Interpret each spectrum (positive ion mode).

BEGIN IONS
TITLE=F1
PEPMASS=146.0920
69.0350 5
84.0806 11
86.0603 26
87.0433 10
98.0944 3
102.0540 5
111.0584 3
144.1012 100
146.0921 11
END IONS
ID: Ion C5H12N3O2+, likely [M+H]+ of C5H11N3O2; structure open. Some main peaks are unassigned, so the spectrum may be mixed. Elutes at 0.3 min.

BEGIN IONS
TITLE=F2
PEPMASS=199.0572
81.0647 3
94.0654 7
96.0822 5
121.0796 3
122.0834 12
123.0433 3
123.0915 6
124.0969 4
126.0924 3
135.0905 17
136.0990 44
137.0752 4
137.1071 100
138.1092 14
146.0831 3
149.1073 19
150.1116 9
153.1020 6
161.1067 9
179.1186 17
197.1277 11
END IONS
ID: No formula scored well. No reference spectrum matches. Elutes at 1.0 min.

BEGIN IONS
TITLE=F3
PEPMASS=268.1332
147.0916 5
196.1118 3 C14H14N+ (loss of C3H4O2)
207.1123 4
222.1267 29 C16H16N+ (loss of CH2O2)
223.1280 11
268.1332 100 precursor
END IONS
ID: Ion C17H18NO2+, likely [M+H]+ of C17H17NO2; structure open. Elutes at 3.6 min.

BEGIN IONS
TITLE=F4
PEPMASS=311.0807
92.0494 15 C6H6N+ from *c1ccc(N)cc1
108.0444 34 C6H6NO+
109.0475 2
110.0603 3
125.0575 3
127.0500 4 C5H7N2O2+ (loss of C7H8N2O2S)
141.0530 4
154.0612 10 C6H8N3O2+ from *Nc1cc(OC)nc(OC)n1
155.0689 7
156.0112 43 C6H6NO2S+ from *S(=O)(=O)c1ccc(N)cc1
156.0766 100 C6H10N3O2+ from *Nc1cc(OC)nc(OC)n1
157.0138 2
157.0794 7
173.0578 8
218.0229 9 C6H8N3O4S+ from *S(=O)(=O)Nc1cc(OC)nc(OC)n1
230.0789 5
245.1030 13 C12H13N4O2+ (loss of H2O2S)
311.0805 23 precursor
END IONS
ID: Likely Sulfadimethoxine, COc1cc(NS(=O)(=O)c2ccc(N)cc2)nc(OC)n1 (C12H14N4O4S, [M+H]+). Likely class: Benzene and substituted derivatives. Elutes at 4.3 min.
Ranked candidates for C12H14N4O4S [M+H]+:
- Sulfadimethoxine, COc1cc(NS(=O)(=O)c2ccc(N)cc2)nc(OC)n1: 0.79
- sulphamoprine, COc1cc(OC)nc(NS(=O)(=O)c2ccc(N)cc2)n1: 0.09
- Sulfadoxine, COc1ncnc(NS(=O)(=O)c2ccc(N)cc2)c1OC: 0.05
- other: 0.07

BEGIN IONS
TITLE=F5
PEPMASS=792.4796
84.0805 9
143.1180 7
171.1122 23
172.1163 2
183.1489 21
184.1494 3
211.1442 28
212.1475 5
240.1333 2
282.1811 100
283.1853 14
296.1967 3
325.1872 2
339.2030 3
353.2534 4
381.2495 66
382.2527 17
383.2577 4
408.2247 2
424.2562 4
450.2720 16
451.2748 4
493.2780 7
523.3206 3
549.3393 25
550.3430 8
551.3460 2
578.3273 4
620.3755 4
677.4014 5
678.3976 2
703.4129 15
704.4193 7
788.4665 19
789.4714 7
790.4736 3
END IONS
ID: By mass alone: 143.1180 C7H15N2O+, 84.0805 C5H10N+. No formula scored well. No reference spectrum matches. Elutes at 5.5 min.

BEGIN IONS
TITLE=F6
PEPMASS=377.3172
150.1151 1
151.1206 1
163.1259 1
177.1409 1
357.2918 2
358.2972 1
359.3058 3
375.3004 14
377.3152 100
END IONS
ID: Ion formula probably C23H41N2O2+. Elutes at 6.1 min.

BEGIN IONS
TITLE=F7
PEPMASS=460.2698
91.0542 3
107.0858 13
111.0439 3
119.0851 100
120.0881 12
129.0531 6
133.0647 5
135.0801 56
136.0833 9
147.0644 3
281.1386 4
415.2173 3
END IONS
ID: By mass alone: 119.0851 C9H11+, 107.0858 C8H11+. No formula scored well. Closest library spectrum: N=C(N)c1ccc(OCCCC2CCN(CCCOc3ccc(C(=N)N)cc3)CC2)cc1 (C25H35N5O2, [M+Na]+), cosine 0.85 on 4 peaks; too weak to name it. Elutes at 6.3 min.

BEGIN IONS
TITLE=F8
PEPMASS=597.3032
95.0855 3
98.9837 4
123.1167 3
155.0097 14 C3H8O5P+
173.0205 5 C3H10O6P+
245.2268 3
261.0367 4 C6H14O9P+
263.2356 6 C18H31O+
335.0715 3
337.2737 100 C21H37O3+
338.2772 25
339.2796 2
END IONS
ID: Tentatively the lipid LPI 18:2 (C27H49O12P, [M+H]+). Elutes at 6.6 min.

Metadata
Source given for the study: food metagenome
Mass spectrometer: maXis
Preparation in this study: Standard ethanol extraction; C18 reversed-phase UHPLC on a Bruker maXis Impact, positive-mode LC-MS/MS.
Method: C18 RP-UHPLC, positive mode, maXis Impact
Extract: ethanol
Study: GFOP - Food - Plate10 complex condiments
Tags: Global FoodOmics, GFOP, food, complex, condiment, metabolome
MassIVE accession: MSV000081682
